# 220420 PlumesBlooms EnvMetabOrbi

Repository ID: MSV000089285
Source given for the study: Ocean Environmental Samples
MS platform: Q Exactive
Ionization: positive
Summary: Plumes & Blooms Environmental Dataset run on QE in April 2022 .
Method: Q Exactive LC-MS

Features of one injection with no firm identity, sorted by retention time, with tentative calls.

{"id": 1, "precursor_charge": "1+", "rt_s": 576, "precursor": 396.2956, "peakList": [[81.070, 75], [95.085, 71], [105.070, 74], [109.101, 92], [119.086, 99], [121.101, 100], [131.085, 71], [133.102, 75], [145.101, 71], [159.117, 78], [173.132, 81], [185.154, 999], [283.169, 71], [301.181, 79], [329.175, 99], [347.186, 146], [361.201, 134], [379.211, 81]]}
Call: Low-mass fragments fit 173.132 C13H17+, 145.101 C11H13+, 133.102 C10H13+, 131.085 C10H11+, 121.101 C9H13+, 119.086 C9H11+, 109.101 C8H13+, 105.070 C8H9+, 95.085 C7H11+, 81.070 C6H9+. Tentative formulas, best first: C19H42NO7+ 0.26. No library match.

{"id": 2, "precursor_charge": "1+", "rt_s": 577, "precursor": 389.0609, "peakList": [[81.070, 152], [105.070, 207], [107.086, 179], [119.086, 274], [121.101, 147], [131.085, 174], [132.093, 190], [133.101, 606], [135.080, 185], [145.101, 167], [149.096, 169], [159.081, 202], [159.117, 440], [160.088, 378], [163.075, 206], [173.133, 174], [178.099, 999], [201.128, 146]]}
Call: Low-mass fragments fit 173.133 C13H17+, 159.117 C12H15+, 149.096 C10H13O+, 145.101 C11H13+, 135.080 C9H11O+, 133.101 C10H13+, 131.085 C10H11+, 121.101 C9H13+, 119.086 C9H11+, 107.086 C8H11+, 105.070 C8H9+, 81.070 C6H9+. Tentative formulas, best first: C13H19NaO10P+ 0.26. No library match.

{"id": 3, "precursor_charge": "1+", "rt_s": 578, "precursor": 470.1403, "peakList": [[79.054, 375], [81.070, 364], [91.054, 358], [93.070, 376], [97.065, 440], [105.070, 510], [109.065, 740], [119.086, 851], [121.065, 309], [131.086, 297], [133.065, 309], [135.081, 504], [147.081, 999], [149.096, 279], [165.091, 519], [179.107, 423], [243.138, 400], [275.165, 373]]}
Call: Low-mass fragments fit 165.091 C10H13O2+, 149.096 C10H13O+, 135.081 C9H11O+, 131.086 C10H11+, 121.065 C8H9O+, 119.086 C9H11+, 109.065 C7H9O+, 105.070 C8H9+, 97.065 C6H9O+, 93.070 C7H9+, 91.054 C7H7+, 81.070 C6H9+, 79.054 C6H7+. No confident formula. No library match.

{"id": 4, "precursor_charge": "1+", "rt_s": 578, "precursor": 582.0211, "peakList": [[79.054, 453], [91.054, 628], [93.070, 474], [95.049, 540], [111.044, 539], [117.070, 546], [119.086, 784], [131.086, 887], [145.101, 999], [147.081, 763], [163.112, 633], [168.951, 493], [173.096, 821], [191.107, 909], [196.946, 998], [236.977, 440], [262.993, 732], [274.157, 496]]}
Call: Low-mass fragments fit 163.112 C11H15O+, 145.101 C11H13+, 131.086 C10H11+, 119.086 C9H11+, 117.070 C9H9+, 111.044 C6H7O2+, 95.049 C6H7O+, 93.070 C7H9+, 91.054 C7H7+, 79.054 C6H7+. No confident formula. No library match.

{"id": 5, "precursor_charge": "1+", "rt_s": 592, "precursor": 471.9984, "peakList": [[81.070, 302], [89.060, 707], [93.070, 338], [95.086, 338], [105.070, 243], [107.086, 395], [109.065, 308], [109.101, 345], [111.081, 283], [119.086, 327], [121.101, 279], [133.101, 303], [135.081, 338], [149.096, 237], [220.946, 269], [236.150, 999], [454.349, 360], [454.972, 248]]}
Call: Losses from the precursor: NH3 to 454.972. Low-mass fragments fit 149.096 C10H13O+, 135.081 C9H11O+, 133.101 C10H13+, 121.101 C9H13+, 119.086 C9H11+, 111.081 C7H11O+, 109.101 C8H13+, 109.065 C7H9O+, 107.086 C8H11+, 105.070 C8H9+, 95.086 C7H11+, 93.070 C7H9+, 89.060 C4H9O2+, 81.070 C6H9+. No confident formula. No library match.

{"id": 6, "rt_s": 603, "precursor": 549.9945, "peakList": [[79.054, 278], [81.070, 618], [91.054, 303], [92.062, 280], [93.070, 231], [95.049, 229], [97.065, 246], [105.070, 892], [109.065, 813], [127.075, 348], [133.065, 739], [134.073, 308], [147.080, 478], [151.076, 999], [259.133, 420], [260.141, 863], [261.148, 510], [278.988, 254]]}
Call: Low-mass fragments fit 151.076 C9H11O2+, 127.075 C7H11O2+, 109.065 C7H9O+, 105.070 C8H9+, 97.065 C6H9O+, 95.049 C6H7O+, 93.070 C7H9+, 91.054 C7H7+, 81.070 C6H9+, 79.054 C6H7+. No confident formula. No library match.

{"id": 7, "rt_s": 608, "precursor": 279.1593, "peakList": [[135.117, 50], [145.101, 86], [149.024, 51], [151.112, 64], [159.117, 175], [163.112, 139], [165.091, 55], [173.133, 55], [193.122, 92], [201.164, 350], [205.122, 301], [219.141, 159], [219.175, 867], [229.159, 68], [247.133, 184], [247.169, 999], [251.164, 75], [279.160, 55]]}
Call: Likely formula C16H22O4 ([M+H]+, ion C16H23O4+).
Assigned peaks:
135.117 C10H15+
145.101 C11H13+
149.024 C8H5O3+
151.112 C10H15O+
159.117 C12H15+
163.112 C11H15O+
165.091 C10H13O2+
173.133 C13H17+
193.122 C12H17O2+ (loss of C4H6O2)
201.164 C15H21+ (loss of CH2O4)
205.122 C13H17O2+ (loss of C3H6O2)
247.133 C15H19O3+ (loss of CH4O)
251.164 C15H23O3+ (loss of CO)
279.160 C16H23O4+ precursor

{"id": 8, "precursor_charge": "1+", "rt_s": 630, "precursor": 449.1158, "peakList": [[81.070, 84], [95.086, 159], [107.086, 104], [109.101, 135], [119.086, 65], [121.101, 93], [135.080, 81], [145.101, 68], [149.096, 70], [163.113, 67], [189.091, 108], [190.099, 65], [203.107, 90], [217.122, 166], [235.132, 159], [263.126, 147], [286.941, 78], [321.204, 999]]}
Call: Low-mass fragments fit 149.096 C10H13O+, 145.101 C11H13+, 135.080 C9H11O+, 121.101 C9H13+, 119.086 C9H11+, 109.101 C8H13+, 107.086 C8H11+, 95.086 C7H11+, 81.070 C6H9+. No confident formula. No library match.

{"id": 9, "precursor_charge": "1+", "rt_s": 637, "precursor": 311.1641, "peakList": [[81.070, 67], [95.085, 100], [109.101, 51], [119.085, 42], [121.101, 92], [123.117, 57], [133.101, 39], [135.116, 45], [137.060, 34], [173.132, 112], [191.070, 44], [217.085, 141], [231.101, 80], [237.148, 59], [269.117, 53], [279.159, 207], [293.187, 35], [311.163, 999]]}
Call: Ion formula C20H23O3+; adduct and structure open. This scan alone may not settle the call.
Assigned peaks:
81.070 C6H9+
95.085 C7H11+
109.101 C8H13+
119.085 C9H11+
121.101 C9H13+
123.117 C9H15+
133.101 C10H13+
135.116 C10H15+
137.060 C8H9O2+
173.132 C13H17+
191.070 C11H11O3+
217.085 C13H13O3+ (loss of C7H10)
231.101 C14H15O3+ (loss of C6H8)
269.117 C17H17O3+ (loss of C3H6)
311.163 C20H23O3+ precursor
